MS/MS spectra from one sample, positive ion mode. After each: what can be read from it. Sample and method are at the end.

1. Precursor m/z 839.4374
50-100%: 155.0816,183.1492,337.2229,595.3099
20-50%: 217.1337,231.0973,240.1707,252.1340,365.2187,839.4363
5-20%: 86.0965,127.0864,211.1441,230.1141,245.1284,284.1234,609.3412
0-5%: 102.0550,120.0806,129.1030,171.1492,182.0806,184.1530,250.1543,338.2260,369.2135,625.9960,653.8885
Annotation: Fragments with one fitting formula: 155.0816 C7H11N2O2+, 127.0864 C6H11N2O+, 86.0965 C5H12N+. No confident formula. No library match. RT = 158 s

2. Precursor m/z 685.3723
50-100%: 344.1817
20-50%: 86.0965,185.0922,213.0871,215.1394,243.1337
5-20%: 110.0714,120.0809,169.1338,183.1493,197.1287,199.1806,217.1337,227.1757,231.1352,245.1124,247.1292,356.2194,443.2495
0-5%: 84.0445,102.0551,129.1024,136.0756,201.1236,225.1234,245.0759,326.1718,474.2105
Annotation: Fragments with one fitting formula: 169.1338 C9H17N2O+, 120.0809 C8H10N+, 110.0714 C5H8N3+, 86.0965 C5H12N+. No confident formula. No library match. RT = 160 s

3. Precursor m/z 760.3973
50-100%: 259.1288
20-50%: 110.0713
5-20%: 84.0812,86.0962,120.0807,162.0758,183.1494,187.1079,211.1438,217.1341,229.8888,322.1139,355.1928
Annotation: Fragments with one fitting formula: 120.0807 C8H10N+, 110.0713 C5H8N3+, 86.0962 C5H12N+, 84.0812 C5H10N+. No confident formula. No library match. RT = 160 s

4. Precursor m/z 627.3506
50-100%: 229.1547 [C11H21N2O3+],383.2290 [C18H31N4O5+]
20-50%: 155.0815 [C7H11N2O2+],217.1337 [C13H17N2O+],286.1756 [C13H24N3O4+]
5-20%: 127.0866 [C6H11N2O+],183.1492 [C10H19N2O+],245.1283 [C14H17N2O2+],337.2230,627.3507 [C32H47N6O7+ (precursor)]
0-5%: 86.0964,120.0808 [C8H10N+],132.1019,173.0923,240.1706,252.1342 [C12H18N3O3+],268.1653,269.1494,270.1446 [C12H20N3O4+],342.1814,365.2181,371.2077,399.2024,530.2971,609.3422
Annotation: [M+H]+ of C32H46N6O7; probably Isoleucine, L-prolyl-phenylalanyl-prolylglycyl-prolyl-, CCC(C)C(NC(=O)C1CCCN1C(=O)CNC(=O)C1CCCN1C(=O)C(Cc1ccccc1)NC(=O)C1CCCN1)C(=O)O or a near isomer. Confidence 0.72. RT = 162 s.
Structure candidates for C32H46N6O7 [M+H]+, most likely first: Isoleucine, L-prolyl-phenylalanyl-prolylglycyl-prolyl-, CCC(C)C(NC(=O)C1CCCN1C(=O)CNC(=O)C1CCCN1C(=O)C(Cc1ccccc1)NC(=O)C1CCCN1)C(=O)O 72% | CC(C)CC(NC(=O)C1CCCN1C(=O)CNC(=O)C1CCCN1C(=O)C(Cc1ccccc1)NC(=O)C1CCCN1)C(=O)O (in silico) 3% | not listed 25%

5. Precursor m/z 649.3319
50-100%: 649.3326 [C32H46N6NaO7+ (precursor)]
20-50%: 536.2481 [C26H35N5NaO6+]
5-20%: 292.1264 [C12H19N3NaO4+],439.1954 [C21H28N4NaO5+]
0-5%: 84.0806,86.0967,120.0804,195.0738 [C7H12N2NaO3+],198.0516,291.1416,336.1683,342.1427,393.1903,405.2115 [C18H30N4NaO5+],421.1874,492.2578,535.2633 [C26H36N6NaO5+],552.2790,603.3260
Annotation: Tentatively Isoleucine, L-prolyl-phenylalanyl-prolylglycyl-prolyl-, CCC(C)C(NC(=O)C1CCCN1C(=O)CNC(=O)C1CCCN1C(=O)C(Cc1ccccc1)NC(=O)C1CCCN1)C(=O)O or a related isomer (C32H46N6O7, [M+Na]+). Confidence 0.70. RT = 162 s.
Structure candidates for C32H46N6O7 [M+Na]+, most likely first: Isoleucine, L-prolyl-phenylalanyl-prolylglycyl-prolyl-, CCC(C)C(NC(=O)C1CCCN1C(=O)CNC(=O)C1CCCN1C(=O)C(Cc1ccccc1)NC(=O)C1CCCN1)C(=O)O 70% | CC(C)CC(NC(=O)C1CCCN1C(=O)CNC(=O)C1CCCN1C(=O)C(Cc1ccccc1)NC(=O)C1CCCN1)C(=O)O (in silico) 3% | not listed 27%

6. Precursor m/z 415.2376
50-100%: 302.1495
20-50%: 86.0965 [C5H12N+],159.0916 [C10H11N2+],183.1494 [C10H19N2O+],188.0706 [C11H10NO2+],211.1440 [C11H19N2O2+],415.2354 [C19H35N4O4S+ (precursor)]
5-20%: 120.0809 [C8H10N+],125.0711 [C6H9N2O+],130.0653 [C9H8N+],170.0604,205.0978 [C11H13N2O2+],229.1550 [C11H21N2O3+],256.1446,284.1395,318.1807 [C17H24N3O3+ (C2H11NOS lost)]
0-5%: 84.0809,98.0604,129.1021,132.0810,136.0748,141.1020,144.0807,217.1343,245.1282,245.1870,301.1544,395.1619
Annotation: Best ion formula, uncertain: C19H35N4O4S+. This ion alone may not settle the call. Confidence 0.90. RT = 163 s

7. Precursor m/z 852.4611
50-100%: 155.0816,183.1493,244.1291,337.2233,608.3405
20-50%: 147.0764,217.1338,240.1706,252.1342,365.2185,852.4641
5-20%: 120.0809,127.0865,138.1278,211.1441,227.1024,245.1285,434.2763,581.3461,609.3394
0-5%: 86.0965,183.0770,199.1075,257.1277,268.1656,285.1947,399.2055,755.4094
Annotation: Fragments with one fitting formula: 155.0816 C7H11N2O2+, 147.0764 C5H11N2O3+, 138.1278 C9H16N+, 127.0865 C6H11N2O+, 120.0809 C8H10N+. No confident formula. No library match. RT = 163 s

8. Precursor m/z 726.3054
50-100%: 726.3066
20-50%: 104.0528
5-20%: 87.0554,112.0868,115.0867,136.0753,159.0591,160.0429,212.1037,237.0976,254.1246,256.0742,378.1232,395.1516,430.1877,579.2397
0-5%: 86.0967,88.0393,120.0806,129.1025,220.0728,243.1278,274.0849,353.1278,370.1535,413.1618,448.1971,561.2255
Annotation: Fragments with one fitting formula: 136.0753 C8H10NO+, 129.1025 C6H13N2O+, 120.0806 C8H10N+, 115.0867 C5H11N2O+, 112.0868 C5H10N3+, 88.0393 C3H6NO2+, 87.0554 C3H7N2O+, 86.0967 C5H12N+. No confident formula. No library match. RT = 164 s

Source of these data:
Species: Bacillus subtilis
Mass spectrometer: Q-Exactive
Run details: genotype: wild type
Dataset: SystemWide MS course MZmine-GNPS tutorial Test Data
Repository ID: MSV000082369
